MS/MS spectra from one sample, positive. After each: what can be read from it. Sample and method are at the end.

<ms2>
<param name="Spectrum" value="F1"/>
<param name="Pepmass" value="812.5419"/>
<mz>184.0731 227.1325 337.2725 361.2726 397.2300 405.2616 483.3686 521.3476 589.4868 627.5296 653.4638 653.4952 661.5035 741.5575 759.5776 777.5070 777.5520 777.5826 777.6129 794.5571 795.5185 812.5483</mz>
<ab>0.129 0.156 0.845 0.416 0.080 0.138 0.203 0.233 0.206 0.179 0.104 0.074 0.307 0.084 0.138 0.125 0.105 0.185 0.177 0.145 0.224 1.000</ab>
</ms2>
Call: Likely formula C44H75O10P ([M+NH4]+, ion C44H79NO10P+). Class: Glycerophospholipids. RT = 282 s.
Fragment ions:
  m/z 184.0731 C5H15NO4P+
  m/z 361.2726 C23H37O3+
  m/z 483.3686 C28H51O6+
  m/z 521.3476 C30H49O7+
  m/z 589.4868 C37H65O5+
  m/z 661.5035 C40H69O7+
  m/z 777.5070 C44H74O9P+
  m/z 795.5185 C44H76O10P+
  m/z 812.5483 C44H79NO10P+ (precursor)

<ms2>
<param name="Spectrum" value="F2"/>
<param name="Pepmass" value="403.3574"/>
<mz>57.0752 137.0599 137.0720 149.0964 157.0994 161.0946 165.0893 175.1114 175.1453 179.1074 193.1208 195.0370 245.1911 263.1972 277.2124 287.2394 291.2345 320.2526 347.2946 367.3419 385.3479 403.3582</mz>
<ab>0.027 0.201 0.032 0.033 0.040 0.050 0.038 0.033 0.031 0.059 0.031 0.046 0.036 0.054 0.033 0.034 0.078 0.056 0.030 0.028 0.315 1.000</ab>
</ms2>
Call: Likely formula C27H46O2 ([M+H]+, ion C27H47O2+). Class: Steroids and steroid derivatives. RT = 288 s.
Candidates, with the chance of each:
  5Alpha-Cholestan-3Beta-Ol-6-One, CC(C)CCCC(C)C1CCC2C3CC(=O)C4CC(O)CCC4(C)C3CCC12C as [M+H]+, p=8%
  Cholestane-3,5,6-triol, CC(C)CCCC(C)C1CCC2C3CC(O)C4(O)CC(O)CCC4(C)C3CCC12C as [M+H-H2O]+, p=6%
  CC(C)CCCC(C)C1CC(O)C2C3=C(CCC12C)C1(C)CCC(O)CC1CC3 as [M+H]+, p=4%
  none of these, p=82%
Fragment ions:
  m/z 137.0599 C8H9O2+
  m/z 149.0964 C10H13O+
  m/z 175.1114 C12H15O+
  m/z 179.1074 C11H15O2+
  m/z 245.1911 C17H25O+
  m/z 347.2946 C23H39O2+
  m/z 385.3479 C27H45O+
  m/z 403.3582 C27H47O2+ (precursor)

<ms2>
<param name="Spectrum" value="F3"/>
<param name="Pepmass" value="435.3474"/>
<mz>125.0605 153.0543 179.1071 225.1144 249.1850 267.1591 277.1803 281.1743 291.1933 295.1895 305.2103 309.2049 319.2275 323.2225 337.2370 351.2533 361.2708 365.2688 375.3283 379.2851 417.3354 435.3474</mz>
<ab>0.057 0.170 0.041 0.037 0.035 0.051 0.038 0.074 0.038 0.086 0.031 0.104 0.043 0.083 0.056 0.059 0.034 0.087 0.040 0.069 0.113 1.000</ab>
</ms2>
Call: Tentative composition C27H47O4+. RT = 268 s.
Fragment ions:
  m/z 125.0605 C7H9O2+
  m/z 153.0543 C8H9O3+
  m/z 179.1071 C11H15O2+
  m/z 249.1850 C16H25O2+
  m/z 267.1591 C15H23O4+
  m/z 277.1803 C17H25O3+
  m/z 281.1743 C16H25O4+
  m/z 295.1895 C17H27O4+
  m/z 305.2103 C19H29O3+
  m/z 319.2275 C20H31O3+
  m/z 323.2225 C19H31O4+
  m/z 337.2370 C20H33O4+
  m/z 351.2533 C21H35O4+
  m/z 365.2688 C22H37O4+
  m/z 375.3283 C25H43O2+
  m/z 379.2851 C23H39O4+
  m/z 417.3354 C27H45O3+
  m/z 435.3474 C27H47O4+ (precursor)

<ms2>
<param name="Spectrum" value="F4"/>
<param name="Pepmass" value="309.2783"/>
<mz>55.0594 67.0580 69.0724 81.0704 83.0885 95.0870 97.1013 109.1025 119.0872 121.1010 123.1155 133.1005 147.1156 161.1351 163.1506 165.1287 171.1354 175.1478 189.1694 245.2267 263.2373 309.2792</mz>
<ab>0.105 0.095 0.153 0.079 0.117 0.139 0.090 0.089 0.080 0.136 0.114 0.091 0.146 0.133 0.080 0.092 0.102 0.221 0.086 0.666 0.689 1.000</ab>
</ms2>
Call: Likely formula C20H36O2 ([M+H]+, ion C20H37O2+). Class: Fatty Acyls. A better scan would help confirm this. RT = 273 s.
Fragment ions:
  m/z 81.0704 C6H9+
  m/z 97.1013 C7H13+
  m/z 121.1010 C9H13+
  m/z 133.1005 C10H13+
  m/z 165.1287 C11H17O+
  m/z 245.2267 C18H29+
  m/z 263.2373 C18H31O+
  m/z 309.2792 C20H37O2+ (precursor)

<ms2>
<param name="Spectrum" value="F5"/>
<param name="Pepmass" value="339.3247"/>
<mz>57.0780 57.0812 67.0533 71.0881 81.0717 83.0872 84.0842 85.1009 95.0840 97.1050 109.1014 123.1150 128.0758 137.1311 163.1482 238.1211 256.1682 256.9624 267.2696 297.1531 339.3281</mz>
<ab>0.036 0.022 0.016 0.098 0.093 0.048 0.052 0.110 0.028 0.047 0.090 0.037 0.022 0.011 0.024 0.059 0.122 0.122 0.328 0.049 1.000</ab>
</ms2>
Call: Tentative composition C22H43O2+. RT = 290 s

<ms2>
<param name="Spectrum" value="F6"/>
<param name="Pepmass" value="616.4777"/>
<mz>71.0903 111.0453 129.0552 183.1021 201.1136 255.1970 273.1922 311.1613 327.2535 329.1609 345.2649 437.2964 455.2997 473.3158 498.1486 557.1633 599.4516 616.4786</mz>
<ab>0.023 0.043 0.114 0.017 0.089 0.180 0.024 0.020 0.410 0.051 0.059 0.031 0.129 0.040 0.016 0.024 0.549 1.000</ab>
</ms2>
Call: Tentative composition C34H66NO8+. RT = 283 s.
Candidates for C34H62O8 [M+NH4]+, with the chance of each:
  CCCCCCCCCOC(=O)CCCCC(=O)OCCCCOC(=O)CCCCC(=O)OCCCCCCCCC (in silico), p=7%
  CC(C)CCCCCCOC(=O)CCCCC(=O)OCCCCOC(=O)CCCCC(=O)OCCCCCCC(C)C (in silico), p=3%
  none of these, p=90%
Fragment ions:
  m/z 111.0453 C6H7O2+
  m/z 129.0552 C6H9O3+
  m/z 201.1136 C10H17O4+
  m/z 255.1970 C15H27O3+
  m/z 327.2535 C19H35O4+
  m/z 329.1609 C16H25O7+
  m/z 345.2649 C19H37O5+
  m/z 599.4516 C34H63O8+
  m/z 616.4786 C34H66NO8+ (precursor)

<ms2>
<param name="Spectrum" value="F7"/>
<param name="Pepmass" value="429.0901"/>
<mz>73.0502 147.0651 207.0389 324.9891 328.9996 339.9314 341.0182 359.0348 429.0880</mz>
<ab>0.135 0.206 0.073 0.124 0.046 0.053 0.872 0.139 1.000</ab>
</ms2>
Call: Reads as siloxane background ion. RT = 283 s

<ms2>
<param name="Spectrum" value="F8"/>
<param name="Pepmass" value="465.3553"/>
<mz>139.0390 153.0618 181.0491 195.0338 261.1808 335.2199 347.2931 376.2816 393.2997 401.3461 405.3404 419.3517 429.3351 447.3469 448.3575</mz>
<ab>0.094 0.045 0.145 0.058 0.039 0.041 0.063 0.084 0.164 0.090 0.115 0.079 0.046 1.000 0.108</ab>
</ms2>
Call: Neutral losses: H2O to 447.3469. Formula candidates: C26H50NaO5+ (56% of fragment height). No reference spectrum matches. RT = 271 s

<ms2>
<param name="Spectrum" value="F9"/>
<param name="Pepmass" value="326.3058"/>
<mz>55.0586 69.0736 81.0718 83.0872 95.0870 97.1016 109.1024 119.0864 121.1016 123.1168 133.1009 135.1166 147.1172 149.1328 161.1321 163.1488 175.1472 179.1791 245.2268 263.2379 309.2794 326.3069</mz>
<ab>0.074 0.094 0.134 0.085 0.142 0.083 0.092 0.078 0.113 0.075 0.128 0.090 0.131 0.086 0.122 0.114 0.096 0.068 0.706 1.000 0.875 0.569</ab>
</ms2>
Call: Likely formula C20H36O2 ([M+NH4]+, ion C20H40NO2+). Class: Fatty Acyls. RT = 277 s.
Fragment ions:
  m/z 97.1016 C7H13+
  m/z 109.1024 C8H13+
  m/z 119.0864 C9H11+
  m/z 121.1016 C9H13+
  m/z 123.1168 C9H15+
  m/z 133.1009 C10H13+
  m/z 135.1166 C10H15+
  m/z 147.1172 C11H15+
  m/z 149.1328 C11H17+
  m/z 161.1321 C12H17+
  m/z 163.1488 C12H19+
  m/z 179.1791 C13H23+
  m/z 245.2268 C18H29+
  m/z 263.2379 C18H31O+
  m/z 309.2794 C20H37O2+
  m/z 326.3069 C20H40NO2+ (precursor)

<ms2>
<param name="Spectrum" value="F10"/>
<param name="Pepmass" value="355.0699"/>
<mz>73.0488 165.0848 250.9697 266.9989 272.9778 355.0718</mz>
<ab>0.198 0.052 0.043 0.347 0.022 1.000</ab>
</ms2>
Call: Reads as siloxane background ion. RT = 285 s

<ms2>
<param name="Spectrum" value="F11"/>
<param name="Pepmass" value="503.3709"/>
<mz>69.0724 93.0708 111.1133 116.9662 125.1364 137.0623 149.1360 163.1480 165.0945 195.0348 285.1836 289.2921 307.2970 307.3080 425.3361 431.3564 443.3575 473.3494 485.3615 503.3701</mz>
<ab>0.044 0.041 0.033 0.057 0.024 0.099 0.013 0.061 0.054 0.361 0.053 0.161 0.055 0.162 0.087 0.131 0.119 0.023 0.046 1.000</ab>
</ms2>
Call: Neutral losses: H2O to 485.3615. Small ions: 163.1480 C12H19+, 93.0708 C7H9+. No confident formula. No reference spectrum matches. RT = 273 s

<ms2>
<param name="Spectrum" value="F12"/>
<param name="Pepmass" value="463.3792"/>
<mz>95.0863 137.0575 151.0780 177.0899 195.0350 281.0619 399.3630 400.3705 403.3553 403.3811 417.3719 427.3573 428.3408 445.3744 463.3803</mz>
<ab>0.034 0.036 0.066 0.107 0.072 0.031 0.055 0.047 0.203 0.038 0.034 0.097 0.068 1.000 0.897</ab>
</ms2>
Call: Ion formula C29H51O4+; adduct and structure open. A better scan would help confirm this. RT = 268 s

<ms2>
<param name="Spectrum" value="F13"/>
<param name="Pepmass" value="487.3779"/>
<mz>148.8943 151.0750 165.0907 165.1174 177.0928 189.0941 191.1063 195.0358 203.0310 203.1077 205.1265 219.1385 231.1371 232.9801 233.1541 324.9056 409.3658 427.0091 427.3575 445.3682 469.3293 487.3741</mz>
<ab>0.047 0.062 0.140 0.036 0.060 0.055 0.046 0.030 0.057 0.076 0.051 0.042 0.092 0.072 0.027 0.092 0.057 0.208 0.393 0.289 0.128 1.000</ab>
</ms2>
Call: Neutral losses: C2H2O to 445.3682, C2H4O2 to 427.3575. No confident formula. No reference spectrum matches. RT = 289 s

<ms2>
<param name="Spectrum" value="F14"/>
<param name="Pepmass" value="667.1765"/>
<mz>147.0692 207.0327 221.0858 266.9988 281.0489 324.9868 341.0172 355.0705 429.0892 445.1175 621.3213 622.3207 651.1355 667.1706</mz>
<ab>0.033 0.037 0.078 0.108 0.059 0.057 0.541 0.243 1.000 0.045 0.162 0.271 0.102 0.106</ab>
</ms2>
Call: Reads as siloxane background ion. RT = 284 s

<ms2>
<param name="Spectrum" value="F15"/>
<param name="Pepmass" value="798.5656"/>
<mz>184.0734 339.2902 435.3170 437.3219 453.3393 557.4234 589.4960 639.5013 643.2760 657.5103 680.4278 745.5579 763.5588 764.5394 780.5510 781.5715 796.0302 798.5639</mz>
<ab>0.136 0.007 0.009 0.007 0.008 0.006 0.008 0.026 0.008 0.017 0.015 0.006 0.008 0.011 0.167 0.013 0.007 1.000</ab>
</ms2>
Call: Tentative composition C44H81NO9P+. A better scan would help confirm this. RT = 282 s.
Fragment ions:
  m/z 184.0734 C5H15NO4P+
  m/z 339.2902 C21H39O3+
  m/z 639.5013 C41H67O5+
  m/z 798.5639 C44H81NO9P+ (precursor)

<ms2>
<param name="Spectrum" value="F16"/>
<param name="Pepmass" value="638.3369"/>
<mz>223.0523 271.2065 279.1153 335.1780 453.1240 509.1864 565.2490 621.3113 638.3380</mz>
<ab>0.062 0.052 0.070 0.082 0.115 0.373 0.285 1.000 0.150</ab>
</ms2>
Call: Tentative composition C33H54NO7P2+. RT = 278 s.
Candidates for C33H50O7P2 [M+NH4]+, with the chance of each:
  CC(C)(C)c1ccc(OP2OCC3(CO2)COP(=O)(Oc2ccc(C(C)(C)C)cc2C(C)(C)C)OC3)c(C(C)(C)C)c1, p=39%
  none of these, p=61%
Fragment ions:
  m/z 223.0523 C11H12O3P+
  m/z 271.2065 C19H27O+
  m/z 279.1153 C15H20O3P+
  m/z 335.1780 C19H28O3P+
  m/z 453.1240 C21H27O7P2+
  m/z 509.1864 C25H35O7P2+
  m/z 565.2490 C29H43O7P2+
  m/z 621.3113 C33H51O7P2+
  m/z 638.3380 C33H54NO7P2+ (precursor)

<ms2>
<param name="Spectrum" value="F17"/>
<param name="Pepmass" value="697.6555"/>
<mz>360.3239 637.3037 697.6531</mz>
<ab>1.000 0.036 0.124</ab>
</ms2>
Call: Tentative composition C44H86N2NaO2+. A better scan would help confirm this. RT = 269 s.
Fragment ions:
  m/z 360.3239 C22H43NNaO+
  m/z 697.6531 C44H86N2NaO2+ (precursor)

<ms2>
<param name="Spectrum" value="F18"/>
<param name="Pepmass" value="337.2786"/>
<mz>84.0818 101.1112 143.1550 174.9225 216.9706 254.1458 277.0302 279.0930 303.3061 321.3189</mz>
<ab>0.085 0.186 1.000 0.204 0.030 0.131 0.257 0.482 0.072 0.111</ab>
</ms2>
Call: Small ions: 84.0818 C5H10N+. No confident formula. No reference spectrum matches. RT = 267 s

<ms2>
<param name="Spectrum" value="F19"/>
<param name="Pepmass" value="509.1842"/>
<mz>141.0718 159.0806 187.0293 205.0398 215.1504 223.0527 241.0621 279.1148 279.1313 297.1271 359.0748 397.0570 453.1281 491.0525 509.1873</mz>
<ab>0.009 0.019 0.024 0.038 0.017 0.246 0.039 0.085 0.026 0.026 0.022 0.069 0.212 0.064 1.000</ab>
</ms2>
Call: Reads as metal adduct ion. RT = 283 s

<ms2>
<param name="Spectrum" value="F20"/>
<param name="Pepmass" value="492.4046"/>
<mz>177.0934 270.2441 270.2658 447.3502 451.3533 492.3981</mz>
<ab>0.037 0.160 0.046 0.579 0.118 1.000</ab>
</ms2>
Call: Formula candidates: C30H54NO4+ (61% of fragment height). The first would be C30H53NO4 as [M+H]+. Assuming C30H54NO4+: assigned ions: 447.3502 C28H47O4+, 270.2441 C16H32NO2+. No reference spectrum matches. RT = 278 s

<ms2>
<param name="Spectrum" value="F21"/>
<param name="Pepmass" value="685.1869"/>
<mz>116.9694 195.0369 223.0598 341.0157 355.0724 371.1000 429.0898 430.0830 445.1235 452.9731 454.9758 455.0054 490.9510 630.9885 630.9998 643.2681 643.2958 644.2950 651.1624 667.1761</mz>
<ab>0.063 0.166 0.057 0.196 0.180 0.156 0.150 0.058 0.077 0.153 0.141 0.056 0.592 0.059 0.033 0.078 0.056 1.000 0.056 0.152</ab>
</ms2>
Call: Reads as siloxane background ion. A better scan would help confirm this. RT = 286 s

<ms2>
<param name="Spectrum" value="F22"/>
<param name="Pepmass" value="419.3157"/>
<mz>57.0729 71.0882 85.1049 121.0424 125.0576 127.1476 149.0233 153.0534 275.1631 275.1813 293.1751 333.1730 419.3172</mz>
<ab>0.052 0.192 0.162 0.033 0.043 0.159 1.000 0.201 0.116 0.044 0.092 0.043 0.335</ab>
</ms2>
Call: Likely formula C26H42O4 ([M+H]+, ion C26H43O4+). Class: Benzene and substituted derivatives. A better scan would help confirm this. RT = 291 s.
Candidates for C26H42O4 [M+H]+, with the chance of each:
  Diisononyl phthalate, CC(C)CCCCCCOC(=O)c1ccccc1C(=O)OCCCCCCC(C)C, p=12%
  bis(3,4,4-trimethylhexyl) benzene-1,2-dicarboxylate, CCC(C)(C)C(C)CCOC(=O)c1ccccc1C(=O)OCCC(C)C(C)(C)CC, p=7%
  Dinonyl phthalate, CCCCCCCCCOC(=O)c1ccccc1C(=O)OCCCCCCCCC, p=7%
  bis(4,6-dimethylheptyl) benzene-1,2-dicarboxylate, CC(C)CC(C)CCCOC(=O)c1ccccc1C(=O)OCCCC(C)CC(C)C, p=6%
  Octyl decyl phthalate, CCCCCCCCCCOC(=O)c1ccccc1C(=O)OCCCCCCCC, p=6%
  none of these, p=62%
Fragment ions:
  m/z 127.1476 C9H19+
  m/z 149.0233 C8H5O3+
  m/z 293.1751 C17H25O4+
  m/z 419.3172 C26H43O4+ (precursor)

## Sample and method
Species named by the depositors: Homo sapiens/Rattus norvegicus
Method: QTOF positive mode
Title: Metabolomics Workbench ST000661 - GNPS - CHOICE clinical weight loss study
